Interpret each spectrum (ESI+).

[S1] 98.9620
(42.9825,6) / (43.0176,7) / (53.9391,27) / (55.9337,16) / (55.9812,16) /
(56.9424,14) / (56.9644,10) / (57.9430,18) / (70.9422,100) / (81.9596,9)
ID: Likely inorganic or metal-containing ion. Estimated probability 0.80.

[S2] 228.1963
(55.0539,53) = C4H7+ / (67.0541,68) = C5H7+ / (69.0698,54) = C5H9+ / (81.0689,71) = C6H9+ / (83.0849,39) = C6H11+ /
(84.9589,24) / (95.0850,100) = C7H11+ / (97.1007,25) = C7H13+ / (127.0197,18) / (196.9827,17)
ID: The ion is C13H26NO2+. This scan alone may not settle the call. Estimated probability 0.98.

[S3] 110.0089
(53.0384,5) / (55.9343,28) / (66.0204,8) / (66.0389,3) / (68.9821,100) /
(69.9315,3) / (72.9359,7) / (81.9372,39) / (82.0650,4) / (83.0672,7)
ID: Likely inorganic or metal-containing ion. Estimated probability 0.80.

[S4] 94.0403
(40.0185,39) = C2H2N+ / (42.0420,15) / (51.0242,8) / (52.0190,36) = C3H2N+ / (61.9473,5) /
(65.9644,33) / (67.0297,100) = C3H3N2+ / (77.0388,52) / (94.0388,31) = C4H4N3+ (precursor)
ID: Best ion formula, uncertain: C4H4N3+. The call may need more than this one scan. Estimated probability 0.73.

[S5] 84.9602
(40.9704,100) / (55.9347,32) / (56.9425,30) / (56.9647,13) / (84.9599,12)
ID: Likely inorganic or metal-containing ion. Estimated probability 0.80.

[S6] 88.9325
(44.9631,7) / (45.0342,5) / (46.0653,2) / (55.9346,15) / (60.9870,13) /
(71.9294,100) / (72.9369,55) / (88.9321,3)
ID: Likely inorganic or metal-containing ion. Estimated probability 0.80.

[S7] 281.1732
(43.0172,14) = C2H3O+ / (43.0537,15) = C3H7+ / (114.0523,22) / (126.9462,14) / (128.0018,14) /
(165.0878,17) = C8H14NaO2+ / (171.0626,100) = C6H12NaO4+ / (190.9363,14) / (192.1734,22) / (281.1690,35) = C14H26NaO4+ (precursor)
ID: Best ion formula, uncertain: C14H26NaO4+. Estimated probability 0.84.

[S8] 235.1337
(81.0690,100) = C6H9+ / (91.0527,33) / (93.0704,32) = C7H9+ / (107.0497,36) = C7H7O+ / (109.0649,100) = C7H9O+ /
(125.0600,38) = C7H9O2+ / (157.0997,84) / (175.1106,57) = C12H15O+ / (189.1256,39) / (235.1322,33) = C14H19O3+ (precursor)
ID: Best ion formula, uncertain: C14H19O3+. The call may need more than this one scan. Estimated probability 0.69.
Chance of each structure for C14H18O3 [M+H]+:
  CC1CCC2CC(=O)OC2C2(C)C(=O)C=CC12 (0.11)
  CC1=CCC23OC2(C)CCC2CC(=O)OC2C13 (0.04)
  something else (0.85)

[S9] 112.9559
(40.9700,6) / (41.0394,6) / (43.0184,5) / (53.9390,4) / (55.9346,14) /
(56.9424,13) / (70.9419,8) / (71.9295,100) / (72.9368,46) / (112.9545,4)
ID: Likely inorganic or metal-containing ion. Estimated probability 0.80.

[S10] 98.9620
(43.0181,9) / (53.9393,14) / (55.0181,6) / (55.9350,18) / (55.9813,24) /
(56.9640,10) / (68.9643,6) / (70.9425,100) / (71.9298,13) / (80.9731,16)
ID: Likely inorganic or metal-containing ion. Estimated probability 0.80.

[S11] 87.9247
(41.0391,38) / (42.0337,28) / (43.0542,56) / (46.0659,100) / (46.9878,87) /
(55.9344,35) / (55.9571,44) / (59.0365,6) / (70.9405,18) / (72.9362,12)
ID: No confident formula. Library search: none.

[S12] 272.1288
(98.0599,12) = C5H8NO+ (*C(=O)N1CCCC1) / (115.0537,10) = C9H7+ / (135.0443,42) = C8H7O2+ / (137.0815,5) / (143.0482,11) = C10H7O+ /
(164.8729,29) / (171.0417,15) / (173.0591,7) = C11H9O2+ (*C=CC=Cc1ccc2c(c1)OCO2) / (201.0542,100) = C12H9O3+ (*C(=O)C=CC=Cc1ccc2c(c1)OCO2) / (272.1295,20) = C16H18NO3+ (precursor)
ID: [M+H]+ of C16H17NO3, probably Piperyline, O=C(C=CC=Cc1ccc2c(c1)OCO2)N1CCCC1. Estimated probability 0.87.
Chance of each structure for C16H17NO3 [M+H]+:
  Piperyline, O=C(C=CC=Cc1ccc2c(c1)OCO2)N1CCCC1 (0.87)
  something else (0.13)

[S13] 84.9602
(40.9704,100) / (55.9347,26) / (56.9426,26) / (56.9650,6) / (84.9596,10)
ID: Likely inorganic or metal-containing ion. Estimated probability 0.80.

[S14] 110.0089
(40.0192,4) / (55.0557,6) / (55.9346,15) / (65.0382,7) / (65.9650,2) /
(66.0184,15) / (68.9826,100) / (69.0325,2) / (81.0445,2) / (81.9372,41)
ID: Likely inorganic or metal-containing ion. Estimated probability 0.80.

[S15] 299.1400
(81.0702,14) = C6H9+ / (107.0843,9) / (198.1149,8) = C13H14N2+• / (207.1022,8) = C12H15O3+ / (225.1003,15) /
(239.1160,9) / (240.1240,16) / (271.1434,51) = C16H19N2O2+ / (284.1118,11) / (299.1386,100) = C17H19N2O3+ (precursor)
ID: Best ion formula, uncertain: C17H19N2O3+. Estimated probability 0.70.

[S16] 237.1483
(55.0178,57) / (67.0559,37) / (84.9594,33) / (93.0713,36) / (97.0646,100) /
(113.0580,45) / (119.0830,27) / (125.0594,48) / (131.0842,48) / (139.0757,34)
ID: Best ion formula, uncertain: C14H21O3+.

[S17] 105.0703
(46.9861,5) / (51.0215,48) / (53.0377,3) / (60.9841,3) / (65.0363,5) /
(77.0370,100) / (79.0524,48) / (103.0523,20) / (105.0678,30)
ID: Best ion formula, uncertain: C8H9+. The call may need more than this one scan. Some main peaks are unassigned, so the spectrum may be mixed.

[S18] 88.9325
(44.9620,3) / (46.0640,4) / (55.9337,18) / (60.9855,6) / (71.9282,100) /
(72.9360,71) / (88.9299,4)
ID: Likely inorganic or metal-containing ion. Estimated probability 0.80.

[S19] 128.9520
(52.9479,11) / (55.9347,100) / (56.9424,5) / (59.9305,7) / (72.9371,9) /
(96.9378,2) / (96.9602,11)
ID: Likely inorganic or metal-containing ion. Estimated probability 0.80.

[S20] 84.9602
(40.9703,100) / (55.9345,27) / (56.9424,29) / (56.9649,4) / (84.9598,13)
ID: Likely inorganic or metal-containing ion. Estimated probability 0.80.

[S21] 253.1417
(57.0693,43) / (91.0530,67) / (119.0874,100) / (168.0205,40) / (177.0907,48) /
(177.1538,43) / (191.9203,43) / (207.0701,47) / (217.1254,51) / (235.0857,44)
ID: Best ion formula, uncertain: C12H22NaO4+. The call may need more than this one scan. Some main peaks are unassigned, so the spectrum may be mixed.

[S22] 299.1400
(211.1232,8) = C14H15N2+ / (212.1293,11) / (225.1022,13) = C14H13N2O+ / (239.1159,6) / (254.1184,7) /
(257.1280,8) = C15H17N2O2+ / (271.1443,39) = C16H19N2O2+ / (282.1135,7) / (284.1152,7) = C16H16N2O3+• / (299.1384,100) = C17H19N2O3+ (precursor)
ID: Likely formula C17H18N2O3 ([M+H]+, ion C17H19N2O3+). Estimated probability 0.77.

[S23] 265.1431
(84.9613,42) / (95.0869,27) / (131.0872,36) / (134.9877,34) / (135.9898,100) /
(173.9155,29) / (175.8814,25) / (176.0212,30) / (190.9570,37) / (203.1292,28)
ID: No confident formula. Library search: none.

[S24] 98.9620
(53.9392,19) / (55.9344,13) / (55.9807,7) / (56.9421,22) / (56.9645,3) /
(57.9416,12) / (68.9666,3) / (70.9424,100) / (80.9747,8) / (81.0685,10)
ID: Likely inorganic or metal-containing ion. Estimated probability 0.80.

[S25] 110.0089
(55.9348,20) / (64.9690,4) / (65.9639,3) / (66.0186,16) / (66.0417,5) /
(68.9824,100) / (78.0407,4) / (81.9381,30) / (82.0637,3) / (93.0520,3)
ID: Likely inorganic or metal-containing ion. Estimated probability 0.80.

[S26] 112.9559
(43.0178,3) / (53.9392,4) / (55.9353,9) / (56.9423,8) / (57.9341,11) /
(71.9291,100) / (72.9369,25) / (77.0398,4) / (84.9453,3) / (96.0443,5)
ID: Likely inorganic or metal-containing ion. Estimated probability 0.80.

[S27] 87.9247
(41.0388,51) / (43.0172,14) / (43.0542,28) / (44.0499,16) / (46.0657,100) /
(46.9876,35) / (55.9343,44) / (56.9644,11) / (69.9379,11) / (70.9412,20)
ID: No confident formula. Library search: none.

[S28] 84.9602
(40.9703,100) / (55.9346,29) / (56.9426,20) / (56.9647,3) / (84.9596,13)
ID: Likely inorganic or metal-containing ion. Estimated probability 0.80.

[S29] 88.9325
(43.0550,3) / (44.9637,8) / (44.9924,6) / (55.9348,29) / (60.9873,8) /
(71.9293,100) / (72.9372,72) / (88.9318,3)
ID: Likely inorganic or metal-containing ion. Estimated probability 0.80.

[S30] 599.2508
(61.0397,2) / (285.1222,11) = C16H17N2O3+ / (297.1200,12) / (313.1187,15) = C17H17N2O4+ / (493.1815,3) /
(496.9283,2) / (523.1001,3) / (581.2390,39) = C33H33N4O6+ / (582.2358,11) / (599.2493,100) = C33H35N4O7+ (precursor)
ID: Likely formula C33H34N4O7 ([M+H]+, ion C33H35N4O7+). Estimated probability 0.86.

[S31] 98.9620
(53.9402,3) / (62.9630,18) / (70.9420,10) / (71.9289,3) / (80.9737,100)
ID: Likely inorganic or metal-containing ion. Estimated probability 0.80.

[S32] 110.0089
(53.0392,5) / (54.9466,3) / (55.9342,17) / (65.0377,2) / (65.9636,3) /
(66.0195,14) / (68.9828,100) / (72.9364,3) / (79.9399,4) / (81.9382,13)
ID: Likely inorganic or metal-containing ion. Estimated probability 0.80.

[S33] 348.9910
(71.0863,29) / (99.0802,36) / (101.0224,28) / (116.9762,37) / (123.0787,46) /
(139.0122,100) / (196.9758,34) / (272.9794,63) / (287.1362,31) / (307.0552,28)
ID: Best ion formula, uncertain: C9H18Cl3NaO4P+.

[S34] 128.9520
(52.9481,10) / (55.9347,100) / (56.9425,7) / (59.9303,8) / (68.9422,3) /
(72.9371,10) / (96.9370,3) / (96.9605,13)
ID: Likely inorganic or metal-containing ion. Estimated probability 0.80.

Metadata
Species: Homo sapiens
Instrument: 6545 Q-TOF LC/MS
Study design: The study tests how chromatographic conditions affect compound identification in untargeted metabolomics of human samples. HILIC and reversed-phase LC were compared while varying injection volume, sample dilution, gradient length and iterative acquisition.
This injection: dose: 10 uL injection
Dataset: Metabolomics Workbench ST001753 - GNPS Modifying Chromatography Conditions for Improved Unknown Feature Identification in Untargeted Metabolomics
